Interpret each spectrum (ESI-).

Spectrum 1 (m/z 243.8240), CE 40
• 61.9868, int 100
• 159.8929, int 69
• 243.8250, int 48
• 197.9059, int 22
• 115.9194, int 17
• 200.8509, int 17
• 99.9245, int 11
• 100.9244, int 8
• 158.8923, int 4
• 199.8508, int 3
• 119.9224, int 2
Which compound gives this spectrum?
Reads as inorganic or metal-containing ion. Estimated probability 0.80. The spectrum may be mixed. tR 7.6 min.

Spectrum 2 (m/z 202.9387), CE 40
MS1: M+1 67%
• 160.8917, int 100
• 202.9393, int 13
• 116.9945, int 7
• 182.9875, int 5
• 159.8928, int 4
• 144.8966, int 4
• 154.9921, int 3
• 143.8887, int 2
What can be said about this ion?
Reads as inorganic or metal-containing ion. Estimated probability 0.80. tR 8.0 min.

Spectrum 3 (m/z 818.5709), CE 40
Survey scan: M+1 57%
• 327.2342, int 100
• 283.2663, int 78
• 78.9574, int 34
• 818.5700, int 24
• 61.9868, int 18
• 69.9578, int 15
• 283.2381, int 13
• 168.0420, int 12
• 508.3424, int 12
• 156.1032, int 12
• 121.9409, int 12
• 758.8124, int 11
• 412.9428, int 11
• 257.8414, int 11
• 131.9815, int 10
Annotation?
Ion formula C47H81NO8P-; adduct and structure open. tR 8.2 min.

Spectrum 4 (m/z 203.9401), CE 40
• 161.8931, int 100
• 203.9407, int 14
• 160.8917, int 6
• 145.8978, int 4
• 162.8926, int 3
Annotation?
Reads as inorganic or metal-containing ion. Estimated probability 0.80. tR 8.2 min.

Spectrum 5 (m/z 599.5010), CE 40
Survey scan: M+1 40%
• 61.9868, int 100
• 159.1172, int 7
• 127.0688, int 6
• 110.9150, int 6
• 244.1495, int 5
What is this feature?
Reads as inorganic or metal-containing ion. Estimated probability 0.65. tR 8.3 min.

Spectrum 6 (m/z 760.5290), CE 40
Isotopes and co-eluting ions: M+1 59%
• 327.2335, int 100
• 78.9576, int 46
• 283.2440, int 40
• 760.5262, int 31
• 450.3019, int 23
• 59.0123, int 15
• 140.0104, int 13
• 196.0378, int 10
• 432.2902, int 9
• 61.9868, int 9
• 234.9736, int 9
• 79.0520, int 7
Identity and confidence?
Tentative composition C44H75NO7P-. This spectrum alone may not be enough to confirm it. Estimated probability 0.66. tR 8.4 min.
Annotated peaks: 140.0104 = C6H4O4-•; 196.0378 = C5H11NO5P-; 327.2335 = C22H31O2-; 450.3019 = C29H40NO3-; 760.5262 = C44H75NO7P- (precursor)

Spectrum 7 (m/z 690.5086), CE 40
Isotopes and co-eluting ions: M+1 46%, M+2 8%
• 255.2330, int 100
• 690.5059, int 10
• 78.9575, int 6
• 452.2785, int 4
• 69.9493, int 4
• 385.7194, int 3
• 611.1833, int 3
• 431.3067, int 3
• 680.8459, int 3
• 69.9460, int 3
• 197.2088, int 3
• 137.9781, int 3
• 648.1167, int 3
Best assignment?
Tentatively the lipid PE 32:0 (C37H74NO8P, [M-H]-). A better scan would help confirm this. Estimated probability 0.52. tR 8.7 min.
Annotated peaks: 255.2330 = C16H31O2-; 452.2785 = C21H43NO7P-; 690.5059 = C37H73NO8P- (precursor)

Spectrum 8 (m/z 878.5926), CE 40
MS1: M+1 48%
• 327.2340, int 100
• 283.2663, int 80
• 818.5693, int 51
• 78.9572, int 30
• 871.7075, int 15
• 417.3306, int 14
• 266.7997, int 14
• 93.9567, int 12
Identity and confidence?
Ion formula C49H85NO10P-; adduct and structure open. tR 8.7 min.

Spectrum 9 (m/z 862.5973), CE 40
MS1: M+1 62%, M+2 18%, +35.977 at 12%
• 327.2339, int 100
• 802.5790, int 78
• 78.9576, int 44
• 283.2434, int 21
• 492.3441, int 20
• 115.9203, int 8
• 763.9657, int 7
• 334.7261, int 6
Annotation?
Ion C49H85NO9P-, likely [M+HCOO]- of C48H84NO7P; structure open. A better scan would help confirm this. Estimated probability 0.90. tR 8.7 min.
Annotated peaks: 283.2434 = C21H31-; 492.3441 = C25H51NO6P-

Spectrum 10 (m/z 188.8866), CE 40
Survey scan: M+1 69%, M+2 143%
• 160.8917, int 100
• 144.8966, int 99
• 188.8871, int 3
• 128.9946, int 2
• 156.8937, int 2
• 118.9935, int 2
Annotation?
Reads as inorganic or metal-containing ion. Estimated probability 0.80. tR 8.8 min.

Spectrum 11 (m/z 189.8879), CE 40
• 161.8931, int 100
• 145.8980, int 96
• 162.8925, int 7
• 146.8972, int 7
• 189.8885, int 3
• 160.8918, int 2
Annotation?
Reads as inorganic or metal-containing ion. Estimated probability 0.80. tR 8.9 min.

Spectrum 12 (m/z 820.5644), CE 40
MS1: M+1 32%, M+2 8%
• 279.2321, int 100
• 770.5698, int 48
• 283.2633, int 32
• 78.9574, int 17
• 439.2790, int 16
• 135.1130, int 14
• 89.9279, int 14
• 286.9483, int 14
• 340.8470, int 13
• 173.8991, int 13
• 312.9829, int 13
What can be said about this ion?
Tentatively the lipid PC 36:2 (C44H84NO8P, [M+Cl]-). tR 8.9 min.

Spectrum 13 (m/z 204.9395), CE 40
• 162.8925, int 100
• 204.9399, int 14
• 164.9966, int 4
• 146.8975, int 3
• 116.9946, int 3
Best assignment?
Reads as inorganic or metal-containing ion. Estimated probability 0.80. tR 8.9 min.

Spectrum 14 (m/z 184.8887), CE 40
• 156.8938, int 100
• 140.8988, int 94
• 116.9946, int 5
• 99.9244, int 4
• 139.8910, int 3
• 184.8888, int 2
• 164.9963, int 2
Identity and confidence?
Reads as inorganic or metal-containing ion. Estimated probability 0.80. tR 8.9 min.

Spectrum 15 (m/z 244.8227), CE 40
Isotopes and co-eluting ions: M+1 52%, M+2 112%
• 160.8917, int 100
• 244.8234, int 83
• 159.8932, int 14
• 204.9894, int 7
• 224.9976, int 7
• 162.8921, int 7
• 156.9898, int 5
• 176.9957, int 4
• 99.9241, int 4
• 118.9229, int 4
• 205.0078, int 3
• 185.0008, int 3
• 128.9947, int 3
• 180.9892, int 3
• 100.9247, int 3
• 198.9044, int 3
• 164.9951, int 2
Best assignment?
Reads as inorganic or metal-containing ion. Estimated probability 0.80. tR 9.2 min.

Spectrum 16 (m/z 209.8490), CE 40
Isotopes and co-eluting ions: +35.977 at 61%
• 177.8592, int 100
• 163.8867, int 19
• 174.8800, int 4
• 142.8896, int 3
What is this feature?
Reads as inorganic or metal-containing ion. Estimated probability 0.80. tR 9.2 min.

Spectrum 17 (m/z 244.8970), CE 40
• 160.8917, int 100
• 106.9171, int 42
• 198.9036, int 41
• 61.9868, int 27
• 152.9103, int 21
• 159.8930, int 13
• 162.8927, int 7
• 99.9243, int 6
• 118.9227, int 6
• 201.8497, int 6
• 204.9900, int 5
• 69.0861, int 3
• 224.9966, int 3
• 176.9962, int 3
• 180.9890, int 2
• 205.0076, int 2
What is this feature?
Reads as inorganic or metal-containing ion. Estimated probability 0.80. The spectrum may be mixed. tR 9.3 min.

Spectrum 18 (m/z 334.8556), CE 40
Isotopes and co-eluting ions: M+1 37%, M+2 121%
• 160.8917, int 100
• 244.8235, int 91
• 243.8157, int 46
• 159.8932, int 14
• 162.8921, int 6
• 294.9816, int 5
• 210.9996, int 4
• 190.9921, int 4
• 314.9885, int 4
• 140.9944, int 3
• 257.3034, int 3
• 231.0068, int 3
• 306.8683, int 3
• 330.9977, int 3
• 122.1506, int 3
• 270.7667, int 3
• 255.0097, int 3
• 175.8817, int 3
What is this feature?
Reads as inorganic or metal-containing ion. Estimated probability 0.80. tR 9.3 min.

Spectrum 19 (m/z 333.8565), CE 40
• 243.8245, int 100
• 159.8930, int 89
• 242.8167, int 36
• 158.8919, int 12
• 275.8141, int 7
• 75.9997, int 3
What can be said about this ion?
Reads as inorganic or metal-containing ion. Estimated probability 0.80. tR 9.3 min.

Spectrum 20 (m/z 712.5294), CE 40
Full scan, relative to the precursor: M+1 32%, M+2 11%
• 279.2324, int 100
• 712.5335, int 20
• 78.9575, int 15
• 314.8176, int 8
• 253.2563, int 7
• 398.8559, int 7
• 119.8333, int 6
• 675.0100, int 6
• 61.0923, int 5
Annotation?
Tentative composition C40H75NO7P-. tR 9.5 min.
Annotated peaks: 279.2324 = C18H31O2-; 712.5335 = C40H75NO7P- (precursor)

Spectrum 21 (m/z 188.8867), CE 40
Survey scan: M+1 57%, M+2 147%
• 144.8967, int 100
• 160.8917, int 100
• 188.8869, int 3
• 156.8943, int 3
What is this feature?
Reads as inorganic or metal-containing ion. Estimated probability 0.80. tR 10.0 min.

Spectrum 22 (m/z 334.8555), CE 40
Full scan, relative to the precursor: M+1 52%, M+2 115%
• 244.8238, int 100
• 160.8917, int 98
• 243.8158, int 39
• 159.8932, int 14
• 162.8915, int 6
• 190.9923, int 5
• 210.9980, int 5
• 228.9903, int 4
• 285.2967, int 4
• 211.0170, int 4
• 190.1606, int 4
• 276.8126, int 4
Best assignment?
Reads as inorganic or metal-containing ion. Estimated probability 0.80. tR 10.3 min.

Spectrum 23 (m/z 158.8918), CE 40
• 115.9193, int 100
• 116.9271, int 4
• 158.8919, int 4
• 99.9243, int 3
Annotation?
Reads as inorganic or metal-containing ion. Estimated probability 0.80. The spectrum may be mixed. tR 10.5 min.

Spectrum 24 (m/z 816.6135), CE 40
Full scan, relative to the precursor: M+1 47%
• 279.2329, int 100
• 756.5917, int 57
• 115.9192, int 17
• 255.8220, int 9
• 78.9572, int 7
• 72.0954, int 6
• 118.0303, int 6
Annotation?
Ion C45H87NO9P-, likely [M+HCOO]- of C44H86NO7P; structure open. Estimated probability 0.94. tR 10.6 min.
Annotated peaks: 118.0303 = C7H4NO-; 279.2329 = C18H31O2-; 756.5917 = C43H83NO7P- loss of C2H4O2

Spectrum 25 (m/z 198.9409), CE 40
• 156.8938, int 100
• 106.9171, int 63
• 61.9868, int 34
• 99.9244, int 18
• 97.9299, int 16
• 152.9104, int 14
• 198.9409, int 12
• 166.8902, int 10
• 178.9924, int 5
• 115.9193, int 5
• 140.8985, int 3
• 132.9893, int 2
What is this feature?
Reads as inorganic or metal-containing ion. Estimated probability 0.80. The spectrum may be mixed. tR 10.6 min.

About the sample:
Source: Mus musculus
Mass spectrometer: Thermo Q Exactive Plus Orbitrap
Preparation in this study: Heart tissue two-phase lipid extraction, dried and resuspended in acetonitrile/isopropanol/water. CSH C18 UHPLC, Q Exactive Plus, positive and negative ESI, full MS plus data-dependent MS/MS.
Sample metadata: material: heart; genotype: Fgf21 floxed control (wild type); treatment: transverse aortic constriction; time: 8 weeks post-surgery; method: negative ion mode, reversed phase C18
Dataset: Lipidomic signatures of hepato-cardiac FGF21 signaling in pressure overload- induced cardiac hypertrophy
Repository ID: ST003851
